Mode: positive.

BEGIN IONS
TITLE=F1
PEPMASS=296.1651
91.054 82 C7H7+
96.085 70
105.029 79
105.062 55
131.048 637 C9H7O+ (C10H15NO lost)
135.078 669
136.078 70
136.944 53
166.122 394 C10H16NO+ (C9H6O lost)
185.029 47
211.103 73
230.933 105
233.017 35
250.915 53
296.164 999 precursor
END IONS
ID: Ion formula probably C19H22NO2+. This scan alone may not settle the call. (p = 0.81). Eluted at 5.7 min.

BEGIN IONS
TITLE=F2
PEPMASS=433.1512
183.034 34
258.036 29
289.065 29
328.046 26
339.050 37
341.054 35
374.067 31
383.043 29
384.080 28
385.096 46
387.075 45
403.104 444 C20H19O9+ (C2H6 lost)
404.109 70
415.263 38
417.129 53
418.125 41
419.132 26 C21H23O9+ (CH2 lost)
433.152 999 precursor
END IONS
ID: Ion C22H25O9+, likely [M+H]+ of C22H24O9; structure open. Class: Flavonoids. (p = 0.73). Eluted at 5.5 min.
Chance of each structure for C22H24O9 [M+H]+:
- Agecorynin C, COc1cc(OC)c(-c2cc(=O)c3c(OC)c(OC)c(OC)c(OC)c3o2)cc1OC (5%)
- COc1c(O)ccc2c(C3OC(CO)C(O)C(O)C3O)c3cc(C)cc(O)c3c(O)c12 (5%)
- not listed (90%)

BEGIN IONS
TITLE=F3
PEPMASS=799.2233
275.111 81
295.165 83 C18H24NaO2+
379.245 725
380.252 397
381.093 853
382.111 175
411.067 180
412.078 94
413.071 73
421.012 83
426.121 91
441.118 999
442.117 227
444.140 78
445.153 83
482.077 78
537.234 94
704.548 107
END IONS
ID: Tentatively Artemetin, COc1ccc(-c2oc3cc(OC)c(OC)c(O)c3c(=O)c2OC)cc1OC or a related isomer (C20H20O8, [2M+Na]+). This ion alone may not settle the call. (p = 0.69). Eluted at 5.6 min.

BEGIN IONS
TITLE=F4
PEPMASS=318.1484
107.082 331
108.085 131
119.086 94 C9H11+ (C10H10NNaO2 lost)
135.077 861 C7H12NaO+ (C12H9NO lost)
145.065 145 C10H9O+ (C9H12NNaO lost)
163.074 999
167.107 406 C10H15O2+ (C9H6NNa lost)
181.122 989 C11H17O2+ (C8H4NNa lost)
191.098 150
195.098 94
209.117 210
227.131 126
241.145 733
242.142 138
255.124 174
269.140 847
269.901 97
271.159 104
END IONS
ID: [M+Na]+ of C19H21NO2; best candidate, uncertain: Herclavine, COc1ccc(CCN(C)C(=O)C=Cc2ccccc2)cc1. Class: Cinnamic acids and derivatives. This ion alone may not settle the call. (p = 0.69). Eluted at 5.8 min.

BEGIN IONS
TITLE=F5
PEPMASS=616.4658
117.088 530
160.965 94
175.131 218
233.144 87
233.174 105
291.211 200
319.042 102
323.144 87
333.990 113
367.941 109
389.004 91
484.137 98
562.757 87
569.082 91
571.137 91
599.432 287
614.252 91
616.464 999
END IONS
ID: Ion formula probably C30H66NO11+. This scan alone may not settle the call. Eluted at 5.8 min.

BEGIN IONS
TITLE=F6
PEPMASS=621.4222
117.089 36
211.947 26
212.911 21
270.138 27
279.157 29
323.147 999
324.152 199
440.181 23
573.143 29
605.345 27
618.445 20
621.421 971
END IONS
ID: Ion formula probably C30H62NaO11+. This ion alone may not settle the call. Eluted at 5.8 min.

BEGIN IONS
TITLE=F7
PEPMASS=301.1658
107.082 546
108.088 78
117.063 75
135.078 999
136.081 108
163.075 998 C10H11O2+ (C5H14O4 lost)
164.079 160
167.106 227 C10H15O2+ (C5H10O4 lost)
181.122 882 C11H17O2+ (C4H8O4 lost)
182.128 146
191.104 86
195.101 233 C11H15O3+ (C4H10O3 lost)
209.117 372 C12H17O3+ (C3H8O3 lost)
210.122 109
241.144 810 C13H21O4+ (C2H4O2 lost)
242.148 141
269.138 468 C14H21O5+ (CH4O lost)
270.141 85
END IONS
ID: Ion C15H25O6+, likely [M+H]+ of C15H24O6; structure open. (p = 0.97). Eluted at 5.7 min.

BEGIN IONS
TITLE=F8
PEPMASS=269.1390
107.080 191
108.085 94
115.041 85
135.079 429 C9H11O+ (C5H10O4 lost)
136.080 100
153.113 103
163.074 999 C10H11O2+ (C4H10O3 lost)
165.019 163
177.132 85
181.119 507
192.112 116
196.106 106
209.115 241 C12H17O3+ (C2H4O2 lost)
210.119 91
211.023 91
214.985 88
218.932 97
241.140 160
END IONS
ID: Ion C14H21O5+, likely [M+H]+ of C14H20O5; structure open. This scan alone may not settle the call. (p = 0.73). Eluted at 5.7 min.

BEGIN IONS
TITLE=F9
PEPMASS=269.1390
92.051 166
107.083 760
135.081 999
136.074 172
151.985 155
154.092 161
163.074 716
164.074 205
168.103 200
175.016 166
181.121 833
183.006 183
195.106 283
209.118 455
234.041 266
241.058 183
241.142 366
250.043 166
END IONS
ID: Ion formula probably C14H21O5+. This scan alone may not settle the call. Some main peaks are unassigned, so the spectrum may be mixed. Eluted at 5.6 min.

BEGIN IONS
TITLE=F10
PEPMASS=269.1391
107.083 555
108.085 51
117.067 47
135.078 775 C9H11O+ (C5H10O4 lost)
136.081 111
145.062 47
163.073 999 C10H11O2+ (C4H10O3 lost)
167.107 209 C10H15O2+ (C4H6O3 lost)
181.121 598 C11H17O2+ (C3H4O3 lost)
182.123 84
191.104 88 C12H15O2+ (C2H6O3 lost)
195.098 81
209.118 285 C12H17O3+ (C2H4O2 lost)
210.118 76
238.045 49
241.036 145
241.147 163
260.053 55
END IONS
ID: Ion C14H21O5+, likely [M+H]+ of C14H20O5; structure open. This scan alone may not settle the call. (p = 0.73). Eluted at 5.7 min.

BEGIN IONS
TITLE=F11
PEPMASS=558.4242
89.059 171 C4H9O2+
117.086 334
152.935 100
175.132 828 C9H19O3+
233.174 163 C12H25O4+
291.221 207
309.222 121
341.066 95
344.110 121
349.259 234
356.056 98
365.222 127
371.059 83
444.001 95
541.397 955 C27H57O10+ (NH3 lost)
542.395 278
556.193 86
558.418 999 precursor
END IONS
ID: Ion formula probably C27H60NO10+. This ion alone may not settle the call. (p = 0.65). Eluted at 5.3 min.

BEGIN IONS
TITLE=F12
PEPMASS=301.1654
107.083 410
117.064 64
125.094 93 C8H13O+ (C7H12O5 lost)
135.078 999
136.079 55
149.058 62 C9H9O2+ (C6H16O4 lost)
163.074 773 C10H11O2+ (C5H14O4 lost)
167.101 203
181.121 882 C11H17O2+ (C4H8O4 lost)
182.126 98
195.097 150
196.100 55
209.115 284 C12H17O3+ (C3H8O3 lost)
224.928 59
239.166 64
241.144 500 C13H21O4+ (C2H4O2 lost)
242.145 138
269.140 344
END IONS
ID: Ion formula C15H25O6+; adduct and structure open. This ion alone may not settle the call. (p = 0.90). Eluted at 5.7 min.

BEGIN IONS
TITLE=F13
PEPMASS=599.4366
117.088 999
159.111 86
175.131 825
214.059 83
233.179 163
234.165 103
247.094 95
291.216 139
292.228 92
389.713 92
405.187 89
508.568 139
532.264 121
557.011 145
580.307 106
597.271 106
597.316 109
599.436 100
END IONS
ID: Ion formula probably C30H63O11+. Some main peaks are unassigned, so the spectrum may be mixed. Eluted at 5.8 min.

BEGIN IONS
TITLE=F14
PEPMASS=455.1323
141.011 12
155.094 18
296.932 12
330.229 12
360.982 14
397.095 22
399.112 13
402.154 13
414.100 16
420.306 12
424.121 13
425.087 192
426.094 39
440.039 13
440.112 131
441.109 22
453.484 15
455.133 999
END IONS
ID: Ion formula C22H24NaO9+; adduct and structure open. This scan alone may not settle the call. Eluted at 5.5 min.

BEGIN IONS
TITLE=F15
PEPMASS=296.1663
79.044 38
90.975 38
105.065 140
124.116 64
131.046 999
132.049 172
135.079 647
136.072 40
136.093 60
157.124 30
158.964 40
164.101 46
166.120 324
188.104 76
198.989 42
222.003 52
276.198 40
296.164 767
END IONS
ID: Ion formula probably C19H22NO2+. This scan alone may not settle the call. Some main peaks are unassigned, so the spectrum may be mixed. Eluted at 5.7 min.

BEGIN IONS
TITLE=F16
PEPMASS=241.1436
93.063 93
107.082 287
135.076 562
136.086 99
153.047 105
163.047 111
163.075 981 C10H11O2+ (C3H10O2 lost)
164.068 117
167.103 191
181.121 999 C11H17O2+ (C2H4O2 lost)
182.956 63
191.115 99
192.069 69
195.100 174 C11H15O3+ (C2H6O lost)
195.140 126
197.029 81
209.111 356
241.140 188 precursor
END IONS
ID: Ion formula C13H21O4+; adduct and structure open. This scan alone may not settle the call. (p = 0.94). Eluted at 5.8 min.

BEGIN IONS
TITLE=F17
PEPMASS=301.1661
107.082 325
108.084 84
117.066 82
135.078 885
136.081 146
153.092 90 C9H13O2+ (C6H12O4 lost)
163.075 999 C10H11O2+ (C5H14O4 lost)
167.108 220 C10H15O2+ (C5H10O4 lost)
181.122 779 C11H17O2+ (C4H8O4 lost)
182.122 61
191.106 118 C12H15O2+ (C3H10O4 lost)
195.103 124
196.106 54
209.116 301 C12H17O3+ (C3H8O3 lost)
227.132 67
241.145 860
242.146 94
269.139 218 C14H21O5+ (CH4O lost)
END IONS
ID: Ion C15H25O6+, likely [M+H]+ of C15H24O6; structure open. This scan alone may not settle the call. (p = 0.79). Eluted at 5.6 min.

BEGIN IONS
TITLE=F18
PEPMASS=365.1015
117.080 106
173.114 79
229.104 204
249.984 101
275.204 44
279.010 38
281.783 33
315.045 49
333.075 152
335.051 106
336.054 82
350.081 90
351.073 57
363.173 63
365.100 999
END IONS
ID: Ion formula C19H18NaO6+; adduct and structure open. This scan alone may not settle the call. Eluted at 5.3 min.

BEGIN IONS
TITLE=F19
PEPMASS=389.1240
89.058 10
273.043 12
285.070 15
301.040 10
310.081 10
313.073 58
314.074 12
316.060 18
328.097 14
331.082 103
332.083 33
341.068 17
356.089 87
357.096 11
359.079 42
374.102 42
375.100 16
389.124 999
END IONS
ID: Ion formula C20H21O8+; adduct and structure open. This scan alone may not settle the call. Eluted at 5.4 min.

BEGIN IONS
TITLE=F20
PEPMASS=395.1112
137.056 30 C6H10NaO2+
177.007 25
218.128 26
227.036 22
233.010 38
263.034 33
291.094 24
311.104 21
364.081 36
365.061 356 C18H14NaO7+ (C2H6 lost)
366.074 57
379.319 40
380.091 59
380.118 38
381.098 41
392.711 30
393.226 47
395.111 999 precursor
END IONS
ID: Ion C20H20NaO7+, likely [M+Na]+ of C20H20O7; structure open. Class: Flavonoids. This scan alone may not settle the call. (p = 0.79). Eluted at 5.7 min.
Chance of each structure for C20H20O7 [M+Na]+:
- Tangeritin, COc1ccc(-c2cc(=O)c3c(OC)c(OC)c(OC)c(OC)c3o2)cc1 (15%)
- COc1cc(OC)c2c(=O)cc(-c3cc(OC)c(OC)c(OC)c3)oc2c1 (4%)
- not listed (81%)

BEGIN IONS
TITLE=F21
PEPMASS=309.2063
79.049 83
95.040 78
113.057 999
129.068 81 C10H9+ (C8H20O4 lost)
131.084 203 C10H11+ (C8H18O4 lost)
135.079 185 C9H11O+ (C9H18O3 lost)
135.113 78
147.099 86
154.934 72
163.110 81 C11H15O+ (C7H14O3 lost)
181.091 75
189.161 75
199.149 75 C15H19+ (C3H10O4 lost)
217.154 125
227.186 78
273.185 212 C18H25O2+ (2 H2O lost)
291.196 939 C18H27O3+ (H2O lost)
292.204 346
END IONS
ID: Ion formula probably C18H29O4+. (p = 0.87). Eluted at 5.4 min.

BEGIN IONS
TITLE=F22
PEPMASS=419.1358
165.056 36
191.068 43 C11H11O3+
257.053 51
329.057 32
331.046 67 C16H11O8+ (C5H12O lost)
343.079 55 C18H15O7+ (C3H8O2 lost)
356.055 32
361.090 160 C18H17O8+ (C3H6O lost)
362.100 62
371.074 44 C19H15O8+ (C2H8O lost)
373.053 34
386.100 36
389.086 408 C19H17O9+ (C2H6 lost)
390.082 85
391.098 35 C19H19O9+ (C2H4 lost)
404.106 170
405.117 34 C20H21O9+ (CH2 lost)
419.135 999 precursor
END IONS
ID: [M+H]+ of C21H22O9; best candidate, uncertain: COc1ccc(-c2oc3c(OC)c(OC)c(OC)c(O)c3c(=O)c2OC)cc1OC. (p = 0.63). Eluted at 5.7 min.
Chance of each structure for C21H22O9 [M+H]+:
- COc1ccc(-c2oc3c(OC)c(OC)c(OC)c(O)c3c(=O)c2OC)cc1OC (63%)
- 7-Hydroxy-3,3',4',5,6,8-hexamethoxyflavone, COc1ccc(-c2oc3c(OC)c(O)c(OC)c(OC)c3c(=O)c2OC)cc1OC (6%)
- COc1ccc(-c2oc3c(O)c(OC)c(OC)c(OC)c3c(=O)c2OC)cc1OC (4%)
- Natsudaidain, COc1ccc(-c2oc3c(OC)c(OC)c(OC)c(OC)c3c(=O)c2O)cc1OC (3%)
- not listed (24%)

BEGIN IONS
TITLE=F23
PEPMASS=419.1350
165.051 19
229.050 16
300.065 23
303.048 20 C15H11O7+ (C6H12O2 lost)
318.073 16
328.057 48
329.059 26
331.043 26 C16H11O8+ (C5H12O lost)
343.083 28 C18H15O7+ (C3H8O2 lost)
346.068 57
361.094 111
371.079 55
386.099 45
389.088 484 C19H17O9+ (C2H6 lost)
390.094 98
391.098 22
404.111 91
419.135 999 precursor
END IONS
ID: Tentatively 7-Hydroxy-3,3',4',5,6,8-hexamethoxyflavone, COc1ccc(-c2oc3c(OC)c(O)c(OC)c(OC)c3c(=O)c2OC)cc1OC or a related isomer (C21H22O9, [M+H]+). Class: Flavonoids. (p = 0.53). Eluted at 5.7 min.
Chance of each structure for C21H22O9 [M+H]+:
- COc1ccc(-c2oc3c(OC)c(OC)c(OC)c(O)c3c(=O)c2OC)cc1OC (30%)
- Natsudaidain, COc1ccc(-c2oc3c(OC)c(OC)c(OC)c(OC)c3c(=O)c2O)cc1OC (7%)
- 7-Hydroxy-3,3',4',5,6,8-hexamethoxyflavone, COc1ccc(-c2oc3c(OC)c(O)c(OC)c(OC)c3c(=O)c2OC)cc1OC (5%)
- Gardenin A, COc1cc(-c2cc(=O)c3c(O)c(OC)c(OC)c(OC)c3o2)cc(OC)c1OC (3%)
- not listed (55%)

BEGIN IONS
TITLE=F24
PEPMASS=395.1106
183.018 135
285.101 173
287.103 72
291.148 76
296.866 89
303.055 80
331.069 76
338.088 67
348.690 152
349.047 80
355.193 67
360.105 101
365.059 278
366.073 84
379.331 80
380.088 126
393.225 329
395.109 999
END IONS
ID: Ion formula C20H20NaO7+; adduct and structure open. This scan alone may not settle the call. Eluted at 5.7 min.

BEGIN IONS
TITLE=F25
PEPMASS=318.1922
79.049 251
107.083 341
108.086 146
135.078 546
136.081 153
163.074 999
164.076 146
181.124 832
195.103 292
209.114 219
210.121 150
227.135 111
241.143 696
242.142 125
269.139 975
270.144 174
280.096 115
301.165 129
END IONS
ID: Ion formula C15H28NO6+; adduct and structure open. This scan alone may not settle the call. Eluted at 5.7 min.

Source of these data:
Organism: Citrus sinensis
MS platform: maXis 4G
Extract: ethanol (100%)
Material: leaf
Project: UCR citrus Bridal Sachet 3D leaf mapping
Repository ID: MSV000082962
